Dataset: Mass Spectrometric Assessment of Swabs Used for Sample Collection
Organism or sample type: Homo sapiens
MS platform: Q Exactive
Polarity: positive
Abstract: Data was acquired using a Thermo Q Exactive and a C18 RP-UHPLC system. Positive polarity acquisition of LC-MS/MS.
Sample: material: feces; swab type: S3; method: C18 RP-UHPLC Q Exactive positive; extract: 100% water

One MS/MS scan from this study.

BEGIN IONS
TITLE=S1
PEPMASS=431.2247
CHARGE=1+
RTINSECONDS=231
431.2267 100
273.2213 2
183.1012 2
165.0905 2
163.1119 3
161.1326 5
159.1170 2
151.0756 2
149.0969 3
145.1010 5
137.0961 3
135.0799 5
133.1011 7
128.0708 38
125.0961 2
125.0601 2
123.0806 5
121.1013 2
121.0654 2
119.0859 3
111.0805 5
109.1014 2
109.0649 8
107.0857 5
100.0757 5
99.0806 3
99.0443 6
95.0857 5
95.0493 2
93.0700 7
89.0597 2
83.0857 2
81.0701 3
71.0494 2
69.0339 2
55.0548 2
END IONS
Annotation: Best ion formula, uncertain: C19H36NaO9+. Another ion of the same compound would help confirm this. Confidence 0.57.
Annotated peaks: 431.2267: C19H36NaO9+ (precursor); 183.1012: C10H15O3+; 165.0905: C10H13O2+; 163.1119: C11H15O+; 161.1326: C12H17+; 159.1170: C12H15+; 151.0756: C9H11O2+; 149.0969: C10H13O+; 145.1010: C11H13+; 137.0961: C9H13O+; 135.0799: C9H11O+; 133.1011: C10H13+; 125.0961: C8H13O+; 125.0601: C7H9O2+; 123.0806: C8H11O+; 121.1013: C9H13+; 121.0654: C8H9O+; 119.0859: C9H11+; 111.0805: C7H11O+; 109.1014: C8H13+; 109.0649: C7H9O+; 107.0857: C8H11+; 99.0806: C6H11O+; 99.0443: C5H7O2+; 95.0857: C7H11+; 95.0493: C6H7O+; 93.0700: C7H9+; 89.0597: C4H9O2+; 83.0857: C6H11+; 81.0701: C6H9+; 71.0494: C4H7O+; 69.0339: C4H5O+; 55.0548: C4H7+
